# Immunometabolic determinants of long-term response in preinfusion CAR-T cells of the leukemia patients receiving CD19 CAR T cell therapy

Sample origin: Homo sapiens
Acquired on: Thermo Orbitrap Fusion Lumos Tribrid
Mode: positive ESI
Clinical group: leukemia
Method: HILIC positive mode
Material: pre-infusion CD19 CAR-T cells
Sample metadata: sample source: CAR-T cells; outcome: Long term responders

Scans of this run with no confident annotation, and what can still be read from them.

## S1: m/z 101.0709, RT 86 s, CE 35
101.071	10	C4H9N2O+ (precursor)
60.044	24	C2H6NO+ (C2H3N lost)
59.060	100	C2H7N2+ (C2H2O lost)
Interpretation: Ion C4H9N2O+, likely [M+H]+ of C4H8N2O; structure open. Likely class: Carboxylic acids and derivatives.
Ranked candidates for C4H8N2O [M+H]+: N-(1-aminoethylidene)acetamide, CC(=O)N=C(C)N (10%); N-(methyliminomethyl)acetamide, CN=CNC(C)=O (5%); not listed (85%)

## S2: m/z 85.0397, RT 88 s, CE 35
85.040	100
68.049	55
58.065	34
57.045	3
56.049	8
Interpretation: Ion C3H5N2O+, likely [M+H]+ of C3H4N2O; structure open. The spectrum may be mixed.

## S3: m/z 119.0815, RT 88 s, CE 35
119.081	3	C4H11N2O2+ (precursor)
96.044	7
91.054	8
87.055	18	C3H7N2O+ (CH4O lost)
85.076	3
79.042	11
78.034	3
65.039	3
61.028	3
59.060	100	C2H7N2+ (C2H4O2 lost)
Interpretation: Ion formula probably C4H11N2O2+.

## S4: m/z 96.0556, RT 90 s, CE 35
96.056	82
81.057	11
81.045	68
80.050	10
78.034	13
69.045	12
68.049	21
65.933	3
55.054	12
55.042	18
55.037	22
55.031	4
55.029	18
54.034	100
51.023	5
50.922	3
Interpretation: Ion formula probably C4H6N3+. The spectrum may be mixed.

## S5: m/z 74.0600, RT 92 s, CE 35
74.060	100	C3H8NO+ (precursor)
56.049	51	C3H6N+ (H2O lost)
53.013	17
Interpretation: Ion C3H8NO+, likely [M+H]+ of C3H7NO; structure open. The spectrum may be mixed.
Ranked candidates for C3H7NO [M+H]+: N-Methylacetamide, CNC(C)=O (27%); Dimethylformamide, CN(C)C=O (11%); Propanamide, CCC(N)=O (5%); Oxazolidine, C1COCN1 (4%); Acetone oxime, CC(C)=NO (3%); not listed (50%)

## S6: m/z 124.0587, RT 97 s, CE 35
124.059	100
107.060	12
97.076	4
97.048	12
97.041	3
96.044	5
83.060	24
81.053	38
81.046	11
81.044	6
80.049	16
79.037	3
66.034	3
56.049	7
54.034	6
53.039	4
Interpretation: Ion formula probably C6H7N2O+. What was isolated is the M+1 isotope of that ion. The spectrum may be mixed.

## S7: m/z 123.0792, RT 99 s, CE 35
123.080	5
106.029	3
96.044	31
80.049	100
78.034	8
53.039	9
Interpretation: By mass alone: 80.049 C5H6N+, 78.034 C5H4N+, 53.039 C4H5+. Formula: undetermined. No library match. The spectrum may be mixed.

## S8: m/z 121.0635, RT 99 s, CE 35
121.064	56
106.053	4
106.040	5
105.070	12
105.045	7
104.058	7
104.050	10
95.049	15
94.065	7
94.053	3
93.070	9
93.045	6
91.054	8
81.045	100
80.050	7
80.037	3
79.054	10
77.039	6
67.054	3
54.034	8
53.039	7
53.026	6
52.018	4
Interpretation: By mass alone: 106.040 C5H4N3+, 105.070 C8H9+, 105.045 C6H5N2+, 95.049 C6H7O+, 93.070 C7H9+, 93.045 C5H5N2+, 91.054 C7H7+, 81.045 C4H5N2+, 80.050 C5H6N+, 79.054 C6H7+, 77.039 C6H5+, 54.034 C3H4N+, 53.039 C4H5+. Formula: undetermined. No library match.

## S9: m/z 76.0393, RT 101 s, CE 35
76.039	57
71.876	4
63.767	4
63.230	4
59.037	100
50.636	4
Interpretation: Composition C2H6NO2+; not identified further. A better scan would help confirm this.
Ranked candidates for C2H5NO2 [M+H]+: N,N-dihydroxyethenamine, C=CN(O)O (30%); Glycine, NCC(=O)O (9%); Acetohydroxamic acid, CC(=O)NO (8%); Nitroethane, CC[N+](=O)[O-] (5%); not listed (48%)

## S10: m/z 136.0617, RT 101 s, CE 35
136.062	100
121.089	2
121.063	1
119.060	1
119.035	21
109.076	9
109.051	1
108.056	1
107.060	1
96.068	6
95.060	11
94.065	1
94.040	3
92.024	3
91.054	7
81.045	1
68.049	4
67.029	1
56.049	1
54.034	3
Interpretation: Composition C5H6N5+; not identified further.

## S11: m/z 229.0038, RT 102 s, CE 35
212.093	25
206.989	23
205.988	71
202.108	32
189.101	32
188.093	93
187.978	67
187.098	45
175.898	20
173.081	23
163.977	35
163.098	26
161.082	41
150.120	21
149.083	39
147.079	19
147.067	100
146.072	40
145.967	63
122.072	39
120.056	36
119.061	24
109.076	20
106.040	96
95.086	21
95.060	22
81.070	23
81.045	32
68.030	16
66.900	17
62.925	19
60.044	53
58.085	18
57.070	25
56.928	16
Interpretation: Reads as inorganic or metal-containing ion. A better scan would help confirm this.

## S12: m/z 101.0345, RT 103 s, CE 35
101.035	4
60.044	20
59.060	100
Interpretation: Ion formula probably C3H5N2O2+. Some main peaks are unassigned, so the spectrum may be mixed. The spectrum may be mixed.

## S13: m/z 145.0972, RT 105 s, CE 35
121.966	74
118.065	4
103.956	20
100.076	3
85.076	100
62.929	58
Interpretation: Ion C6H13N2O2+, likely [M+H]+ of C6H12N2O2; structure open. Some main peaks are unassigned, so the spectrum may be mixed. The spectrum may be mixed.

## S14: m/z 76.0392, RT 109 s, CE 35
76.039	73	C2H6NO2+ (precursor)
68.057	3
60.519	3
59.036	100
58.029	5	C2H4NO+ (H2O lost)
51.950	4
51.434	4
Interpretation: Ion C2H6NO2+, likely [M+H]+ of C2H5NO2; structure open.
Ranked candidates for C2H5NO2 [M+H]+: N,N-dihydroxyethenamine, C=CN(O)O (30%); Glycine, NCC(=O)O (10%); Acetohydroxamic acid, CC(=O)NO (9%); Nitroethane, CC[N+](=O)[O-] (6%); not listed (45%)

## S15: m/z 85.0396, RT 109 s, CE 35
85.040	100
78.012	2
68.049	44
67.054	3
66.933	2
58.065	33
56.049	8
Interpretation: Ion C3H5N2O+, likely [M+H]+ of C3H4N2O; structure open. The spectrum may be mixed.

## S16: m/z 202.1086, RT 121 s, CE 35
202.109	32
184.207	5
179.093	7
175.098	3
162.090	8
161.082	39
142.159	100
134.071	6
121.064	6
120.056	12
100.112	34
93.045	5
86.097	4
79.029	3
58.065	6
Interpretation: Composition C10H12N5+; not identified further. A better scan would help confirm this. The spectrum may be mixed.
